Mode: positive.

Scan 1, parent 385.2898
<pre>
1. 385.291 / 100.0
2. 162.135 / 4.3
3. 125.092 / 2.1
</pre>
The ion is C20H42NaO5+. Another ion of the same compound would help confirm this. RT = 2.7 min

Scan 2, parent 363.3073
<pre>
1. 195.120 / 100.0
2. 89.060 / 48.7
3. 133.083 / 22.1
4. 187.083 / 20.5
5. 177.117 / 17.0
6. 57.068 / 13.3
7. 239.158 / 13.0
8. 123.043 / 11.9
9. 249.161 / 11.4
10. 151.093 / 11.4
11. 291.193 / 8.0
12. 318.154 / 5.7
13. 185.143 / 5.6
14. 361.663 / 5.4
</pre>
The ion is C20H43O5+. A better scan would help confirm this. Much of the strong signal is not assigned to this ion. RT = 2.7 min

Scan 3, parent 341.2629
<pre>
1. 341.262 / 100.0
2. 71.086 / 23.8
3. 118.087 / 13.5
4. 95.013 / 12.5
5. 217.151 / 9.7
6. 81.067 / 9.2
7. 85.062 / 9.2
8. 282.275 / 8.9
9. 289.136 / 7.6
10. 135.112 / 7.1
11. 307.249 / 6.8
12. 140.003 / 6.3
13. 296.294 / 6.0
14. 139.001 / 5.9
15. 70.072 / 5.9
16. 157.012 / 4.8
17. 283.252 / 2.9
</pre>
The ion is C18H38NaO4+. Another ion of the same compound would help confirm this. RT = 2.7 min

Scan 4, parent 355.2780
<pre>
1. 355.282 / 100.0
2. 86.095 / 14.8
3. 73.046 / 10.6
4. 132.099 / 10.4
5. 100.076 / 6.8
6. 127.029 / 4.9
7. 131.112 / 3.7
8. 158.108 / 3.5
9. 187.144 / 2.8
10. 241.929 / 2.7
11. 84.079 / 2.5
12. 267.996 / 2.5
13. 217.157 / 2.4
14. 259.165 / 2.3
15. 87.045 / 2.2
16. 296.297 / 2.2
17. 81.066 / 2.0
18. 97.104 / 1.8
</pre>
Reads as siloxane background ion. A better scan would help confirm this. Confidence 0.93. RT = 2.7 min

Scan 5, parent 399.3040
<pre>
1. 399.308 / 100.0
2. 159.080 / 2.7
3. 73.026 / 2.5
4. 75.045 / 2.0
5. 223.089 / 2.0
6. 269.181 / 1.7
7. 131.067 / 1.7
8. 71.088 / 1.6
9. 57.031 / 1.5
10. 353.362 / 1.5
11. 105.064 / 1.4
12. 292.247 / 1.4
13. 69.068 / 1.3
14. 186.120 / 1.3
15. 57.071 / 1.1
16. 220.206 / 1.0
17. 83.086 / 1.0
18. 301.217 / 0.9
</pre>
Low-mass fragments fit 105.064 C3H9N2O2+, 83.086 C6H11+, 75.045 C3H7O2+, 57.071 C4H9+. RT = 2.8 min

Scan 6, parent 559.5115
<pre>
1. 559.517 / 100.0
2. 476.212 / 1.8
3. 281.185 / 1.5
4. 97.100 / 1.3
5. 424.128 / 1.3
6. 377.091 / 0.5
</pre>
Tentative composition C34H68N2NaO2+. Another ion of the same compound would help confirm this. RT = 2.8 min

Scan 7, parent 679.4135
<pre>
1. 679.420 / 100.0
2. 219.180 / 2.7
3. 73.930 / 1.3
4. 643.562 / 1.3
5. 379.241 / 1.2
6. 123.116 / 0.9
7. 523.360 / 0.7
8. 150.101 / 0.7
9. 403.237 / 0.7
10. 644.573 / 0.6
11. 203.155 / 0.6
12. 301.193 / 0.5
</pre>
The ion is C39H60NaO8+. Another ion of the same compound would help confirm this. RT = 2.8 min

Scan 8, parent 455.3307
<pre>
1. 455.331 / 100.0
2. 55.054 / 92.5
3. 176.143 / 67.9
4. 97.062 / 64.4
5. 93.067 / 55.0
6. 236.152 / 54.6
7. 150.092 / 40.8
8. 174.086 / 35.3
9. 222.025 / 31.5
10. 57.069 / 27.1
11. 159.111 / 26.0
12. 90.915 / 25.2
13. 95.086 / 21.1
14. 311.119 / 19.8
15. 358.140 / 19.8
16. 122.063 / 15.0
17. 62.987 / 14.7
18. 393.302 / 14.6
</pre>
Tentative composition C24H48NaO6+. A better scan would help confirm this. Confidence 0.81. RT = 2.8 min.
Assigned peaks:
  55.054: C4H7+
  57.069: C4H9+
  95.086: C7H11+
  97.062: C4H10NaO+
  455.331: C24H48NaO6+ (precursor)

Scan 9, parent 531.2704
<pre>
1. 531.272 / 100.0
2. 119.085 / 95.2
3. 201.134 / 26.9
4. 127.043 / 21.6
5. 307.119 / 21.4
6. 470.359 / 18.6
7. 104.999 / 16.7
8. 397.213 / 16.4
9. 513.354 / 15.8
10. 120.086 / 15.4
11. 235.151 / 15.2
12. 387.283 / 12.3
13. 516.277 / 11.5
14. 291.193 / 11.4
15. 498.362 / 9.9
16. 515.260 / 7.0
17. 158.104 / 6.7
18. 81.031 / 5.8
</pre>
Tentative composition C28H39N2O8+. Another ion of the same compound would help confirm this. Confidence 0.57. RT = 2.8 min.
Assigned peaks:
  119.085: C9H11+
  307.119: C16H19O6+
  397.213: C23H29N2O4+
  531.272: C28H39N2O8+ (precursor)

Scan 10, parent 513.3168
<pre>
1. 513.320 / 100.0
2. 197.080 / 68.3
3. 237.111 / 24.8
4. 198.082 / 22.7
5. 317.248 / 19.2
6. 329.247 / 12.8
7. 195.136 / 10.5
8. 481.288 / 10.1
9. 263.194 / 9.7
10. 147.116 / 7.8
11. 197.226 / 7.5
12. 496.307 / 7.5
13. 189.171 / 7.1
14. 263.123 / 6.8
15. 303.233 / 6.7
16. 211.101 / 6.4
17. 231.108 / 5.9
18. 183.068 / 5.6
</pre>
Tentative composition C29H46NaO6+. Confidence 0.58. RT = 2.9 min.
Assigned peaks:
  147.116: C11H15+
  197.080: C10H13O4+
  197.226: C14H29+
  263.123: C13H20NaO4+
  303.233: C20H31O2+
  317.248: C21H33O2+
  481.288: C28H42NaO5+ (CH4O lost)
  513.320: C29H46NaO6+ (precursor)

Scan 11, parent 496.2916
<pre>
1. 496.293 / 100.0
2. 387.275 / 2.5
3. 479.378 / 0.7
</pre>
Ion C28H44NNaO3P+, likely [M+Na]+ of C28H44NO3P; structure open. Another ion of the same compound would help confirm this. Confidence 0.70. RT = 3.0 min

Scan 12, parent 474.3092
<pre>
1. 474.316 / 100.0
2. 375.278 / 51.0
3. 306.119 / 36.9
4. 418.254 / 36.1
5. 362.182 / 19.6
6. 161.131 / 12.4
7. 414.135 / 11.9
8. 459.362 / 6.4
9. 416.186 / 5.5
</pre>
Tentative composition C28H45NO3P+. A better scan would help confirm this. RT = 3.0 min

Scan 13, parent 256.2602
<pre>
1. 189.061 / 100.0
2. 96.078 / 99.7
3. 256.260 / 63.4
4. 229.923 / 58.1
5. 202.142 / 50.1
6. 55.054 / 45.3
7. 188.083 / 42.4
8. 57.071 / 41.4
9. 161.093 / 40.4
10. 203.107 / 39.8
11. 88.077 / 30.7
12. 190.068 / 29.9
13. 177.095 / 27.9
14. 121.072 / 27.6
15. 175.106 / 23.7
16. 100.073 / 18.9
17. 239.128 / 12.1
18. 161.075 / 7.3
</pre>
Low-mass fragments fit 55.054 C4H7+. RT = 3.0 min

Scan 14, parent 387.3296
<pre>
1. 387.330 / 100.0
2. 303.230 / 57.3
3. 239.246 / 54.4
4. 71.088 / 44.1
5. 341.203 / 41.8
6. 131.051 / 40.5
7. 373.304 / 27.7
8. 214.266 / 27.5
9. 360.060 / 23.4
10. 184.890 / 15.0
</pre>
The ion is C23H44N2NaO+. Another ion of the same compound would help confirm this. RT = 3.1 min

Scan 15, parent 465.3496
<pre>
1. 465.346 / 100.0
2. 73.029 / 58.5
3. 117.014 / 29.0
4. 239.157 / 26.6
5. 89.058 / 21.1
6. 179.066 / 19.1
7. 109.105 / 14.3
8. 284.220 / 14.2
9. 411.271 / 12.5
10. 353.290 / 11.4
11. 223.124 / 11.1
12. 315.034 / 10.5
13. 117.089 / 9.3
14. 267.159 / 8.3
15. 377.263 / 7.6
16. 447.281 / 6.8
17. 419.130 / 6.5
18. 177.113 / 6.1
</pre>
Low-mass fragments fit 89.058 C4H9O2+, 73.029 C3H5O2+. Commonly read as 89.058 (polyethylene glycol unit), though other structures fit. RT = 3.1 min

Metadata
Sample origin: Antarctic bacteria
Mass spectrometer: Agilent QTOF
Preparation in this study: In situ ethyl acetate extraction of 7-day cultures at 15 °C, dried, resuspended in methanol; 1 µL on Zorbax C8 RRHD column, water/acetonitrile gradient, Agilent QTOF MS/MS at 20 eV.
Treatment: untreated control
Medium: CGA
Title: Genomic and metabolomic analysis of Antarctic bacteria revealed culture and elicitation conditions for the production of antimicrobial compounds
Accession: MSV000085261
